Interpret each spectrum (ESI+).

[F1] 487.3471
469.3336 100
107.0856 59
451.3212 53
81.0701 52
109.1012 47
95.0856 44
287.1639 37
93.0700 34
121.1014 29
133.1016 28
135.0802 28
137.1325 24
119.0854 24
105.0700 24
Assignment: Small ions: 137.1325 C10H17+, 133.1016 C10H13+, 119.0854 C9H11+, 109.1012 C8H13+, 107.0856 C8H11+, 105.0700 C8H9+, 95.0856 C7H11+, 93.0700 C7H9+, 81.0701 C6H9+. No formula scored well. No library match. RT 5.2 min.

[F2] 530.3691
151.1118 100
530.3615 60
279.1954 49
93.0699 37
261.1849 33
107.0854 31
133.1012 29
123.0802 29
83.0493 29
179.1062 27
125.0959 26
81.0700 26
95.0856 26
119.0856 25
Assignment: Formula candidates: C28H52NO8+, score 0.82. Assuming C28H52NO8+: fragment formulas: 279.1954 C17H27O3+, 261.1849 C17H25O2+, 179.1062 C11H15O2+, 151.1118 C10H15O+, 133.1012 C10H13+, 119.0856 C9H11+, 107.0854 C8H11+, 95.0856 C7H11+, 93.0699 C7H9+, 83.0493 C5H7O+, 81.0700 C6H9+. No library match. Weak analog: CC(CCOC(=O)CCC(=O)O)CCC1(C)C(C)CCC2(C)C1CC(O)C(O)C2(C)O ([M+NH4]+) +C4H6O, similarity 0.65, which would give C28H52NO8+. RT 6.0 min.

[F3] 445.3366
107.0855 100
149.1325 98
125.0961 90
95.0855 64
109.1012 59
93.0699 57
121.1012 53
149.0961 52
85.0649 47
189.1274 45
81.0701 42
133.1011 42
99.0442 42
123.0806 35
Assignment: Small ions: 149.1325 C11H17+, 149.0961 C10H13O+, 133.1011 C10H13+, 109.1012 C8H13+, 107.0855 C8H11+, 99.0442 C5H7O2+, 95.0855 C7H11+, 93.0699 C7H9+, 85.0649 C5H9O+, 81.0701 C6H9+. Formula candidates: C22H45N4O5+, score 0.19. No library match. RT 6.3 min.

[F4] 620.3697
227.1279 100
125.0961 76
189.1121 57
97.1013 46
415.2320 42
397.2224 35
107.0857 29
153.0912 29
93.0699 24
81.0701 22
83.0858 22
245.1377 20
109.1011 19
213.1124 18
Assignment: Small ions: 153.0912 C9H13O2+, 109.1011 C8H13+, 107.0857 C8H11+, 97.1013 C7H13+, 93.0699 C7H9+, 83.0858 C6H11+, 81.0701 C6H9+. No formula scored well. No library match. RT 5.2 min.

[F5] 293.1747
151.1118 100 C10H15O+
81.0700 86 C6H9+
95.0855 80 C7H11+
95.0491 77 C6H7O+
123.0803 71
275.2006 69
107.0854 58 C8H11+
93.0699 57 C7H9+
105.0698 53 C8H9+
121.1011 51
149.0232 50 C8H5O3+
109.1013 46 C8H13+
119.0853 41 C9H11+
131.0855 39 C10H11+
Assignment: Likely formula C17H24O4 ([M+H]+, ion C17H25O4+). Confidence 0.76. RT 6.0 min.

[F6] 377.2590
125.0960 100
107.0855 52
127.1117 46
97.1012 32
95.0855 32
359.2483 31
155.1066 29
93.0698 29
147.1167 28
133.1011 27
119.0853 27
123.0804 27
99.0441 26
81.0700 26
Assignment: Mass differences fit H2O to 359.2483. Formula candidates: C25H33N2O+, score 0.88. Top candidate: [M+H]+ of C25H32N2O. Assuming C25H33N2O+: main product ions: 359.2483 C25H31N2+, 147.1167 C11H15+, 133.1011 C10H13+, 127.1117 C8H15O+, 119.0853 C9H11+, 107.0855 C8H11+, 97.1012 C7H13+, 95.0855 C7H11+, 93.0698 C7H9+, 81.0700 C6H9+. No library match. RT 4.0 min.

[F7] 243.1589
151.0754 100
123.0804 98
105.0699 27 C8H9+
95.0855 18 C7H11+
133.0647 9 C9H9O+
81.0700 8 C6H9+
197.1173 6 C11H17O3+ (loss of C2H6O)
133.1011 5 C10H13+
79.0544 5 C6H7+
107.0855 4
183.1163 3
185.1335 3
95.0490 3
225.1652 3
Assignment: Likely formula C13H22O4 ([M+H]+, ion C13H23O4+). Confidence 0.93. RT 4.1 min.

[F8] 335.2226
191.1065 100 C12H15O2+
289.1794 71 C18H25O3+ (loss of C2H6O)
89.0597 60
335.2203 51 C20H31O4+ (precursor)
93.0698 37 C7H9+
111.0802 31 C7H11O+
95.0855 28 C7H11+
123.0804 25
243.1743 22 C17H23O+ (loss of C3H8O3)
107.0856 21 C8H11+
109.1013 21 C8H13+
81.0700 21 C6H9+
165.1273 20 C11H17O+
177.0910 18 C11H13O2+
Assignment: Likely formula C20H30O4 ([M+H]+, ion C20H31O4+). Confidence 0.86. RT 5.9 min.

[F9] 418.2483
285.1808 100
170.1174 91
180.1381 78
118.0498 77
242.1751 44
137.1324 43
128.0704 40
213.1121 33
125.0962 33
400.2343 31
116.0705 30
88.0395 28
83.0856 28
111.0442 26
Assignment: Small ions: 170.1174 C9H16NO2+, 137.1324 C10H17+, 128.0704 C6H10NO2+, 118.0498 C4H8NO3+, 116.0705 C5H10NO2+, 111.0442 C6H7O2+, 88.0395 C3H6NO2+, 83.0856 C6H11+. No formula scored well. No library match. RT 3.7 min.

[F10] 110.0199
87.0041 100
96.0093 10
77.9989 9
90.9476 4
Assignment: Probably not a sample metabolite as such: magnesium adduct ion, MgC2H4N3O+. Confidence 0.92. RT 6.4 min.

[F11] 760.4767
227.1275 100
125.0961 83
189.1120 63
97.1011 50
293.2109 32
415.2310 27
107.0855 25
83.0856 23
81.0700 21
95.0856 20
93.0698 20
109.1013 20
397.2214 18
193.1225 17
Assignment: Small ions: 109.1013 C8H13+, 107.0855 C8H11+, 97.1011 C7H13+, 95.0856 C7H11+, 93.0698 C7H9+, 83.0856 C6H11+, 81.0700 C6H9+. No formula scored well. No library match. RT 5.8 min.

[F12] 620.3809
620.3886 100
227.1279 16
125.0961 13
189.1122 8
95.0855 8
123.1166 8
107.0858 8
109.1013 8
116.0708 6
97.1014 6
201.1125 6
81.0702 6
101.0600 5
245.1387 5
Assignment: Small ions: 123.1166 C9H15+, 116.0708 C5H10NO2+, 109.1013 C8H13+, 107.0858 C8H11+, 101.0600 C5H9O2+, 97.1014 C7H13+, 95.0855 C7H11+, 81.0702 C6H9+. Formula candidates: C34H54NO9+, score 0.28. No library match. RT 5.1 min.

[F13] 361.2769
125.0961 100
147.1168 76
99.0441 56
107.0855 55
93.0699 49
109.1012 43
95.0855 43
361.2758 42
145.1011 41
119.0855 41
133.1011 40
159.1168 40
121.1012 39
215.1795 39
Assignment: Formula candidates: C20H41O3S+, score 0.60. Top candidate: [M+H]+ of C20H40O3S. Assuming C20H41O3S+: peaks explained: 159.1168 C12H15+, 147.1168 C11H15+, 145.1011 C11H13+, 133.1011 C10H13+, 119.0855 C9H11+, 109.1012 C8H13+, 107.0855 C8H11+, 99.0441 C5H7O2+, 95.0855 C7H11+, 93.0699 C7H9+. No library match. RT 3.8 min.

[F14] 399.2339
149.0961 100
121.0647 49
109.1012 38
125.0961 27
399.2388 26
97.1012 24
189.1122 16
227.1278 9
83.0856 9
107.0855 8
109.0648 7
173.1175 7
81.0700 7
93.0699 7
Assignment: Small ions: 173.1175 C9H17O3+, 149.0961 C10H13O+, 121.0647 C8H9O+, 109.1012 C8H13+, 109.0648 C7H9O+, 107.0855 C8H11+, 97.1012 C7H13+, 93.0699 C7H9+, 83.0856 C6H11+, 81.0700 C6H9+. No formula scored well. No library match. RT 5.6 min.

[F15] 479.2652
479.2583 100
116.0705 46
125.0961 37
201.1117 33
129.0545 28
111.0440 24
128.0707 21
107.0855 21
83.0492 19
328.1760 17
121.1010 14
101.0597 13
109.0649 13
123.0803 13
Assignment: Small ions: 129.0545 C6H9O3+, 128.0707 C6H10NO2+, 116.0705 C5H10NO2+, 111.0440 C6H7O2+, 109.0649 C7H9O+, 107.0855 C8H11+, 101.0597 C5H9O2+, 83.0492 C5H7O+. Formula candidates: C27H35N4O4+, score 0.22. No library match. RT 4.2 min.

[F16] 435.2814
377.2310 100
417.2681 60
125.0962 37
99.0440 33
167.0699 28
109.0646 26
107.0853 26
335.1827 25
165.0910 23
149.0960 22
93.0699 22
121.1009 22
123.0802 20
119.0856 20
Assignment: Small ions: 149.0960 C10H13O+, 119.0856 C9H11+, 109.0646 C7H9O+, 107.0853 C8H11+, 99.0440 C5H7O2+, 93.0699 C7H9+. No formula scored well. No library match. RT 3.7 min.

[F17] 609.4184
609.4157 100 C38H57O6+ (precursor)
591.4074 20
435.3240 19 C30H43O2+
107.0854 18 C8H11+
119.0853 17 C9H11+
95.0857 14 C7H11+
105.0697 13 C8H9+
81.0701 11 C6H9+
109.1014 10 C8H13+
147.1173 10 C11H15+
173.0963 10 C12H13O+
281.1909 10 C20H25O+
121.1017 9
133.1013 9 C10H13+
Assignment: Best ion formula, uncertain: C38H57O6+. Confidence 0.64. RT 6.5 min.

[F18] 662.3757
227.1278 100 C12H19O4+
125.0962 72
189.1120 48 C9H17O4+
97.1013 40 C7H13+
107.0855 32 C8H11+
457.2417 27 C23H37O9+
415.2322 24 C21H35O8+
121.1010 23
93.0700 23 C7H9+
581.3340 16 C31H49O10+ (loss of CH7NO3)
149.0962 15 C10H13O+
627.3463 14
245.1384 14 C12H21O5+
167.1066 13 C10H15O2+
Assignment: Best ion formula, uncertain: C32H56NO13+. This scan alone may not settle the call. Confidence 0.63. RT 5.3 min.

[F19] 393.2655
125.0961 100
99.0440 61 C5H7O2+
109.0648 57 C7H9O+
375.2157 52
107.0855 51 C8H11+
149.0961 49 C10H13O+
123.0804 43
205.1221 40 C13H17O2+
119.0855 38 C9H11+
135.0804 38
163.1118 38 C11H15O+
121.1011 35
93.0699 34 C7H9+
95.0854 33 C7H11+
Assignment: Best ion formula, uncertain: C23H37O5+. This scan alone may not settle the call. Confidence 0.72. RT 3.7 min.

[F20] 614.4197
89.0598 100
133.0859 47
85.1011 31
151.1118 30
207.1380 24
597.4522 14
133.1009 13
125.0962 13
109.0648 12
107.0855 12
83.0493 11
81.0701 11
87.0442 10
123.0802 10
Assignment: Small ions: 151.1118 C10H15O+, 133.1009 C10H13+, 133.0859 C6H13O3+, 109.0648 C7H9O+, 107.0855 C8H11+, 89.0598 C4H9O2+, 87.0442 C4H7O2+, 85.1011 C6H13+, 83.0493 C5H7O+, 81.0701 C6H9+. Often a marker: 133.0859 (polyethylene glycol unit), 89.0598 (polyethylene glycol unit); isomers are possible. No formula scored well. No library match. RT 6.4 min.

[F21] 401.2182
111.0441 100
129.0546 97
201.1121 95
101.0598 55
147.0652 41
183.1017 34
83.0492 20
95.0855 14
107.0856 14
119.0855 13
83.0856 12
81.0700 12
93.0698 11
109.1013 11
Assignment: The ion at 201.1121 would be the monomer if this is a proton-bound dimer. Formula candidates: C21H29N4O4+, score 0.56; C20H33O8+, score 0.19. Top candidate: [M+H]+ of C21H28N4O4. Assuming C21H29N4O4+: fragments: 201.1121 C10H17O4+, 183.1017 C10H15O3+, 147.0652 C6H11O4+, 129.0546 C6H9O3+, 119.0855 C9H11+, 111.0441 C6H7O2+, 109.1013 C8H13+, 107.0856 C8H11+, 101.0598 C5H9O2+, 95.0855 C7H11+, 93.0698 C7H9+, 83.0856 C6H11+, 83.0492 C5H7O+, 81.0700 C6H9+. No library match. RT 5.1 min.

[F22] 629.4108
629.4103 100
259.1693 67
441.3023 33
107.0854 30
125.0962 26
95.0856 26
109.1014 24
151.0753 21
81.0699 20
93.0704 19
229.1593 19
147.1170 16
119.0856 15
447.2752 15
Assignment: Small ions: 147.1170 C11H15+, 119.0856 C9H11+, 109.1014 C8H13+, 107.0854 C8H11+, 95.0856 C7H11+, 93.0704 C7H9+, 81.0699 C6H9+. No formula scored well. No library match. RT 5.4 min.

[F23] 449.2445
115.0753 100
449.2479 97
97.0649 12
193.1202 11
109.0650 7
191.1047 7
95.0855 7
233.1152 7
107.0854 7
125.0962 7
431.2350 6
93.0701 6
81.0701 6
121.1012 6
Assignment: Small ions: 115.0753 C6H11O2+, 109.0650 C7H9O+, 107.0854 C8H11+, 97.0649 C6H9O+, 95.0855 C7H11+, 93.0701 C7H9+, 81.0701 C6H9+. Formula candidates: C22H38N2NaO4S+, score 0.27. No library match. RT 4.6 min.

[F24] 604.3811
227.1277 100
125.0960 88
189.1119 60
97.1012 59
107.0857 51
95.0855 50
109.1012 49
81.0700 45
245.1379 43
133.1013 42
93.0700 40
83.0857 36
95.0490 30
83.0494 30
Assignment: Small ions: 133.1013 C10H13+, 109.1012 C8H13+, 107.0857 C8H11+, 97.1012 C7H13+, 95.0855 C7H11+, 95.0490 C6H7O+, 93.0700 C7H9+, 83.0857 C6H11+, 83.0494 C5H7O+, 81.0700 C6H9+. No formula scored well. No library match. RT 5.8 min.

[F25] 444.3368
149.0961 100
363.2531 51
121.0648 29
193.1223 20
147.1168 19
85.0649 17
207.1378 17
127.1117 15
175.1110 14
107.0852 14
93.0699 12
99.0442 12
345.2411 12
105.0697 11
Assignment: Small ions: 149.0961 C10H13O+, 147.1168 C11H15+, 127.1117 C8H15O+, 121.0648 C8H9O+, 107.0852 C8H11+, 105.0697 C8H9+, 99.0442 C5H7O2+, 93.0699 C7H9+, 85.0649 C5H9O+. No formula scored well. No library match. RT 5.6 min.

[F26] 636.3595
227.1278 100 C12H19O4+
125.0962 66
189.1122 52 C9H17O4+
413.2160 43 C21H33O8+
151.0754 42 C9H11O2+
123.0805 40
97.1012 36 C7H13+
245.1383 34 C12H21O5+
415.2323 29 C21H35O8+
107.0858 20 C8H11+
95.0856 18 C7H11+
431.2261 18 C21H35O9+
397.2236 17 C21H33O7+
583.3097 16 C30H47O11+ (loss of 2 H2O + NH3)
Assignment: Best ion formula, uncertain: C30H54NO13+. RT 4.7 min.

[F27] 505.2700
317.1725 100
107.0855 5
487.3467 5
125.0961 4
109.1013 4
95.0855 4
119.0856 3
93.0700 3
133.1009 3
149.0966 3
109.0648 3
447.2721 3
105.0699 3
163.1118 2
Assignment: Small ions: 107.0855 C8H11+. Formula candidates: C23H47KO7P+, score 0.22. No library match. RT 5.1 min.

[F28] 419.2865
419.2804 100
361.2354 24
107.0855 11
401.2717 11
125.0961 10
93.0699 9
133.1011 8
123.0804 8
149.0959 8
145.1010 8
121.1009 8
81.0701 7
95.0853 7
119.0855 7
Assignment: Small ions: 149.0959 C10H13O+, 145.1010 C11H13+, 133.1011 C10H13+, 119.0855 C9H11+, 107.0855 C8H11+, 95.0853 C7H11+, 93.0699 C7H9+, 81.0701 C6H9+. No formula scored well. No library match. RT 4.6 min.

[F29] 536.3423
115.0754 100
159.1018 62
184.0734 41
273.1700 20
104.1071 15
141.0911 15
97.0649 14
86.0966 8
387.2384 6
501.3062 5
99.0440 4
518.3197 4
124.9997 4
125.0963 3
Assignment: Small ions: 159.1018 C8H15O3+, 141.0911 C8H13O2+, 115.0754 C6H11O2+, 104.1071 C5H14NO+, 97.0649 C6H9O+, 86.0966 C5H12N+. Often a marker: 104.1071 (choline); isomers are possible. No formula scored well. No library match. RT 4.9 min.

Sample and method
Organism listed for the study: Homo sapiens
Acquired on: Q Exactive
Extract: ethanol
Material: surface swab
Setting: house
Project: Homechem LCMS data
Keywords: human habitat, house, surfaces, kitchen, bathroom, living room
